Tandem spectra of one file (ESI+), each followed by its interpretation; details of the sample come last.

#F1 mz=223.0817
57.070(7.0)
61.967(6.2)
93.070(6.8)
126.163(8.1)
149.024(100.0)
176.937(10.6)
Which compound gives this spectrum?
Fragments with one fitting formula: 57.070 C4H9+. Observed at 105 s.

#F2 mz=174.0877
70.065(32.7) "C4H8N+ loss of C2H4N2O3"
71.049(25.1) "C4H7O+ loss of C2H5N3O2"
84.960(32.4)
113.071(23.0) "C5H9N2O+ loss of CH3NO2"
113.954(13.7)
114.055(15.0) "C5H8NO2+ loss of CH4N2O"
117.980(18.6)
130.098(100.0) "C5H12N3O+ loss of CO2"
134.082(17.1) "C5H12NO3+ loss of CN2"
159.077(32.6)
Best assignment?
Ion formula probably C6H12N3O3+. Confidence 0.71. Observed at 106 s.
Ranked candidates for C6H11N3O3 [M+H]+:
- 33% 2-oxoarginine, N=C(N)NCCCC(=O)C(=O)O
- 67% none of these

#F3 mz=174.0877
70.065(21.2) "C4H8N+ loss of C2H4N2O3"
71.049(20.0) "C4H7O+ loss of C2H5N3O2"
84.960(23.7)
113.071(20.7) "C5H9N2O+ loss of CH3NO2"
116.071(15.4) "C5H10NO2+ loss of CH2N2O"
116.972(16.0)
117.055(10.1) "C5H9O3+ loss of CH3N3"
130.098(100.0) "C5H12N3O+ loss of CO2"
134.082(10.0) "C5H12NO3+ loss of CN2"
159.077(40.1)
Identity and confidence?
Ion formula probably C6H12N3O3+. Confidence 0.71. Observed at 113 s.
Ranked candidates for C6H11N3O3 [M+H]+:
- 33% 2-oxoarginine, N=C(N)NCCCC(=O)C(=O)O
- 67% none of these

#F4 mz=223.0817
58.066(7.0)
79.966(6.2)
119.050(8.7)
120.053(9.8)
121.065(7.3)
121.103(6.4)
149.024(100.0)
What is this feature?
Fragments with one fitting formula: 58.066 C3H8N+. Observed at 120 s.

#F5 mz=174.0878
70.065(39.2) "C4H8N+ loss of C2H4N2O3"
71.049(33.8) "C4H7O+ loss of C2H5N3O2"
84.960(36.4)
113.071(43.3) "C5H9N2O+ loss of CH3NO2"
115.088(16.8) "C5H11N2O+ loss of CHNO2"
116.071(15.8) "C5H10NO2+ loss of CH2N2O"
116.973(16.4)
130.098(100.0) "C5H12N3O+ loss of CO2"
134.082(19.6) "C5H12NO3+ loss of CN2"
159.077(86.4)
What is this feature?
Ion formula probably C6H12N3O3+. Confidence 0.71. Observed at 123 s.
Ranked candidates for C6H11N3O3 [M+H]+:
- 33% 2-oxoarginine, N=C(N)NCCCC(=O)C(=O)O
- 67% none of these

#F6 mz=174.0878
70.065(44.8) "C4H8N+ loss of C2H4N2O3"
71.049(36.8) "C4H7O+ loss of C2H5N3O2"
84.960(26.3)
113.071(43.3) "C5H9N2O+ loss of CH3NO2"
113.954(21.0)
116.071(18.1) "C5H10NO2+ loss of CH2N2O"
117.979(16.7)
130.098(100.0) "C5H12N3O+ loss of CO2"
134.082(17.2) "C5H12NO3+ loss of CN2"
159.077(55.9)
What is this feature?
Ion formula probably C6H12N3O3+. Confidence 0.71. Observed at 126 s.
Ranked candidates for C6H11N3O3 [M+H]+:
- 33% 2-oxoarginine, N=C(N)NCCCC(=O)C(=O)O
- 67% none of these

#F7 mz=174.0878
70.065(44.3) "C4H8N+ loss of C2H4N2O3"
71.049(22.7) "C4H7O+ loss of C2H5N3O2"
84.960(18.9)
99.961(9.4)
113.071(42.8) "C5H9N2O+ loss of CH3NO2"
113.953(11.3)
115.086(15.7) "C5H11N2O+ loss of CHNO2"
117.980(14.0)
130.098(100.0) "C5H12N3O+ loss of CO2"
159.077(78.8)
Best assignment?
Ion formula probably C6H12N3O3+. Confidence 0.71. Observed at 129 s.
Ranked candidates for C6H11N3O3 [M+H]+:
- 33% 2-oxoarginine, N=C(N)NCCCC(=O)C(=O)O
- 67% none of these

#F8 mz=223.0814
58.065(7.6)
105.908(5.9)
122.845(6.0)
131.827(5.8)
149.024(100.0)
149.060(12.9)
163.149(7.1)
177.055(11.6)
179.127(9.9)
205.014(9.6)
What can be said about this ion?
Fragments with one fitting formula: 58.065 C3H8N+. Observed at 130 s.

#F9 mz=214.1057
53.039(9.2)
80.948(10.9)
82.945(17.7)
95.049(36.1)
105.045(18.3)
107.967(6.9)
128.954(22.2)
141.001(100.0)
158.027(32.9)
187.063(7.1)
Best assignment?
Fragments with one fitting formula: 105.045 C6H5N2+, 95.049 C6H7O+. Observed at 166 s.

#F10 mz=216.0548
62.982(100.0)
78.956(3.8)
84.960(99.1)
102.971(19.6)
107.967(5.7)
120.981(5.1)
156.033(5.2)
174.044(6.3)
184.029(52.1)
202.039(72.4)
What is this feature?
Probably not a sample metabolite as such: calcium adduct ion, CaC7H14NO4+. Confidence 0.68. Observed at 166 s.

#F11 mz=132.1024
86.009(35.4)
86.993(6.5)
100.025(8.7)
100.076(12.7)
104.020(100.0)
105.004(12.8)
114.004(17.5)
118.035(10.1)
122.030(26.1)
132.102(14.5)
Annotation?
Likely formula C6H13NO2 ([M+H]+, ion C6H14NO2+). Much of the strong signal is not assigned to this ion. Observed at 169 s.

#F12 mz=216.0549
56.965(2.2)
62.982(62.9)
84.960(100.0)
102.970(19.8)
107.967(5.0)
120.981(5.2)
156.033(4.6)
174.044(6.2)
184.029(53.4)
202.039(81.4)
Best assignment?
Probably not a sample metabolite as such: calcium adduct ion, CaC7H14NO4+. Confidence 0.68. Observed at 169 s.

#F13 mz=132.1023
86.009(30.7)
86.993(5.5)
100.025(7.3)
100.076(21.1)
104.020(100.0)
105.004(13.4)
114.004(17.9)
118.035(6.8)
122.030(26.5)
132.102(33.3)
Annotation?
Likely formula C6H13NO2 ([M+H]+, ion C6H14NO2+). Much of the strong signal is not assigned to this ion. Observed at 172 s.

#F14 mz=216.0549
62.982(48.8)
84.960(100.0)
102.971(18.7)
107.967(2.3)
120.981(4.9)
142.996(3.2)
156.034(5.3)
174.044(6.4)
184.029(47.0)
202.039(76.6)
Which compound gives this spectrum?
Probably not a sample metabolite as such: calcium adduct ion, CaC7H14NO4+. Confidence 0.68. Observed at 173 s.

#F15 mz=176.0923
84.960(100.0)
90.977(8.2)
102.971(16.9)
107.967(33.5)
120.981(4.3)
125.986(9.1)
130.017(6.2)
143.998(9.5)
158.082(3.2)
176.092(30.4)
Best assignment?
Ion formula probably C7H14NO4+. The call may need more than this one scan. Much of the strong signal is not assigned to this ion. Observed at 173 s.

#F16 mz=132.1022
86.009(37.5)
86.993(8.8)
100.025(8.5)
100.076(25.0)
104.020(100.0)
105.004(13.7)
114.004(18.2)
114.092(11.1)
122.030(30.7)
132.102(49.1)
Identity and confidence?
Likely formula C6H13NO2 ([M+H]+, ion C6H14NO2+). Much of the strong signal is not assigned to this ion. Observed at 175 s.

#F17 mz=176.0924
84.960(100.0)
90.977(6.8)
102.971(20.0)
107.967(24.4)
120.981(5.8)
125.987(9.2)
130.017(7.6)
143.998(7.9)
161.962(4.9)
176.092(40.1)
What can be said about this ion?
Ion formula probably C7H14NO4+. The call may need more than this one scan. Much of the strong signal is not assigned to this ion. Observed at 177 s.

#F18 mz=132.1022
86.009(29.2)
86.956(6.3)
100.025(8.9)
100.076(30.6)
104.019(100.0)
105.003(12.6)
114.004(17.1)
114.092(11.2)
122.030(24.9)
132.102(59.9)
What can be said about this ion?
Likely formula C6H13NO2 ([M+H]+, ion C6H14NO2+). Much of the strong signal is not assigned to this ion. Observed at 179 s.

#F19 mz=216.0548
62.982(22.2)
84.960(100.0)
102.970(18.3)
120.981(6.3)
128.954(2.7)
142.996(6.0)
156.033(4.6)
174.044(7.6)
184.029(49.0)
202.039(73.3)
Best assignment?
Probably not a sample metabolite as such: calcium adduct ion, CaC7H14NO4+. Confidence 0.68. Observed at 179 s.

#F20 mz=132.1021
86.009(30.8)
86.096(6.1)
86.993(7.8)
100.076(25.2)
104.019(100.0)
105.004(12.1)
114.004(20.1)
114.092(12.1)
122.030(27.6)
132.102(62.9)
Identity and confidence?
Likely formula C6H13NO2 ([M+H]+, ion C6H14NO2+). Much of the strong signal is not assigned to this ion. Observed at 182 s.

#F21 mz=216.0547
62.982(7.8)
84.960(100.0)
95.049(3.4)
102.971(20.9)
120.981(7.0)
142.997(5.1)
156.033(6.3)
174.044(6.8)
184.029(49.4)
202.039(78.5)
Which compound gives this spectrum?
Probably not a sample metabolite as such: calcium adduct ion, CaC7H14NO4+. Confidence 0.68. Observed at 182 s.

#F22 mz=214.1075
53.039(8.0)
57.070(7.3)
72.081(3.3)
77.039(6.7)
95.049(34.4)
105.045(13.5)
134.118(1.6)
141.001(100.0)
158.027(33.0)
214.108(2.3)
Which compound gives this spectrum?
Fragments with one fitting formula: 105.045 C6H5N2+, 95.049 C6H7O+, 77.039 C6H5+, 57.070 C4H9+, 53.039 C4H5+. Observed at 185 s.

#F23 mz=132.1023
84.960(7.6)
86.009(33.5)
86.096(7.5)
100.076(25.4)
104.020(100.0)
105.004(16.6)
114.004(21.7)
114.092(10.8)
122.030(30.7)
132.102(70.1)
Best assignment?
Likely formula C6H13NO2 ([M+H]+, ion C6H14NO2+). Much of the strong signal is not assigned to this ion. Observed at 185 s.

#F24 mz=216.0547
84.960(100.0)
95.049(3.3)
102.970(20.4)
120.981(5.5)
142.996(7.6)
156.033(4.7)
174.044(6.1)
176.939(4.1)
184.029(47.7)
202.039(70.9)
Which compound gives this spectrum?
Probably not a sample metabolite as such: calcium adduct ion, CaC7H14NO4+. Confidence 0.68. Observed at 186 s.

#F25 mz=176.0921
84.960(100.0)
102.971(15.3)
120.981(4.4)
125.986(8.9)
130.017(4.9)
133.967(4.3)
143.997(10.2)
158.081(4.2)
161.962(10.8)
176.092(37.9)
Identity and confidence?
The ion is C7H14NO4+. A better scan would help confirm this. Much of the strong signal is not assigned to this ion. Observed at 186 s.

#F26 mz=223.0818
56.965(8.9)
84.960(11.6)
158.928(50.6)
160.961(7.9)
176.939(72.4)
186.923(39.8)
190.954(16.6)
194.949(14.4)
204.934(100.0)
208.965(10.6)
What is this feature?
Reads as inorganic or metal-containing ion. Confidence 0.80. Observed at 187 s.

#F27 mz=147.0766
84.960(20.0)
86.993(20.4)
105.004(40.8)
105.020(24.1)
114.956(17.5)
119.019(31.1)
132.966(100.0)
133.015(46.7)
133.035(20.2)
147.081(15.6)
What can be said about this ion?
The ion is C5H11N2O3+. A better scan would help confirm this. Much of the strong signal is not assigned to this ion. Observed at 188 s.

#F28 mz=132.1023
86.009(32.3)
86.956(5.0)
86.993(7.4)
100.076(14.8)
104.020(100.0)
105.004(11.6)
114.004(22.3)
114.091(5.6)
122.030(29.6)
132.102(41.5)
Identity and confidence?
Likely formula C6H13NO2 ([M+H]+, ion C6H14NO2+). Much of the strong signal is not assigned to this ion. Observed at 189 s.

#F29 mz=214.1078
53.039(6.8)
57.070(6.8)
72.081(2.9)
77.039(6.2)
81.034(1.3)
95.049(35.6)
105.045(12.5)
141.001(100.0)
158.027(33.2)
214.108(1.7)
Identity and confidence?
Ion formula probably C10H16NO4+. The call may need more than this one scan. Much of the strong signal is not assigned to this ion. Observed at 189 s.

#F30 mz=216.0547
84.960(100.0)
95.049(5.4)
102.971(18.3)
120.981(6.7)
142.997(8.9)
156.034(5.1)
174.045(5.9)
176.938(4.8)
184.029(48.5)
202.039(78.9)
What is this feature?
Probably not a sample metabolite as such: calcium adduct ion, CaC7H14NO4+. Confidence 0.68. Observed at 189 s.

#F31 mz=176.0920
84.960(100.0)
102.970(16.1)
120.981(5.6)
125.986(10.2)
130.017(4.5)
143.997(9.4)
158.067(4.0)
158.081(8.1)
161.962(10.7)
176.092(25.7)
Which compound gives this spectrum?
The ion is C7H14NO4+. A better scan would help confirm this. Much of the strong signal is not assigned to this ion. Observed at 190 s.

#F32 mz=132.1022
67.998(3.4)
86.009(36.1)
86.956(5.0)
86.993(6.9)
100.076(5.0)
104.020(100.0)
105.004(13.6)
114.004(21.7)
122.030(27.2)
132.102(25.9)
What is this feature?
The ion is C6H14NO2+. Much of the strong signal is not assigned to this ion. Observed at 192 s.

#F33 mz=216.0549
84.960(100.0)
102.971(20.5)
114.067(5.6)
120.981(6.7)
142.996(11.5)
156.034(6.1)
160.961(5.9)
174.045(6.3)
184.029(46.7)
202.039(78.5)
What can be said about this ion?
Probably not a sample metabolite as such: calcium adduct ion, CaC7H14NO4+. Confidence 0.68. Observed at 192 s.

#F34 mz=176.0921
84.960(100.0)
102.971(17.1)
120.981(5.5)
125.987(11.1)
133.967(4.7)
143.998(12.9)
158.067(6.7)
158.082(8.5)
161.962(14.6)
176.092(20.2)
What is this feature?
The ion is C7H14NO4+. A better scan would help confirm this. Much of the strong signal is not assigned to this ion. Observed at 193 s.

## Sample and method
Instrument: Q Exactive
Preparation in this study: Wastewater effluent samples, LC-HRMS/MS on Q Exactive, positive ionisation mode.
Method: positive mode LC-MS/MS Q Exactive
Material: wastewater effluent
Study: Retrospective Non-target Analysis to Support Regulatory Water Monitoring of Swiss Wastewater
